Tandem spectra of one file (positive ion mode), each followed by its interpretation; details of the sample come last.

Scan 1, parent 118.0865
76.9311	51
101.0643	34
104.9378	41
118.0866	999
Tentative composition C5H12NO2+. tR 365 s.

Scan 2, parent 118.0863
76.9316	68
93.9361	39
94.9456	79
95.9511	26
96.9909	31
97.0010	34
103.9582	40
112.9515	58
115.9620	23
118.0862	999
Tentative composition C5H12NO2+. This scan alone may not settle the call. tR 366 s.

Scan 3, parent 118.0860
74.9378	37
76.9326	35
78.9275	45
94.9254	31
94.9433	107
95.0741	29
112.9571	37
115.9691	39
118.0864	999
Tentative composition C5H12NO2+. tR 367 s.

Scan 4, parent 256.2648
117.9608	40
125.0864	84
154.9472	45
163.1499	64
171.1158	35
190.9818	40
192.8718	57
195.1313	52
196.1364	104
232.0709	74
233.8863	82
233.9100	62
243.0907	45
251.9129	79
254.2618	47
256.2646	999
Tentative composition C16H34NO+. This scan alone may not settle the call. tR 373 s.

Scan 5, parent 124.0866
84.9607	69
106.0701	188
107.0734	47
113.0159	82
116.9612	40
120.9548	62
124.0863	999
Tentative composition C6H10N3+. This scan alone may not settle the call. tR 377 s.

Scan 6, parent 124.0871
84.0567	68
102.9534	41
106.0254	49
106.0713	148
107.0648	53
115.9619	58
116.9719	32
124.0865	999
Composition C6H10N3+; not identified further. This scan alone may not settle the call. tR 380 s.

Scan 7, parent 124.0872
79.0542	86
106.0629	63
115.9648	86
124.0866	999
Likely formula C6H9N3 ([M+H]+, ion C6H10N3+). tR 388 s.

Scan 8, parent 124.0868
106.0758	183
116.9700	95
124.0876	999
Composition C6H10N3+; not identified further. This scan alone may not settle the call. tR 389 s.

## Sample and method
Instrument: maXis 4G
Run type: blank
Data set: AMG Bloom Attack
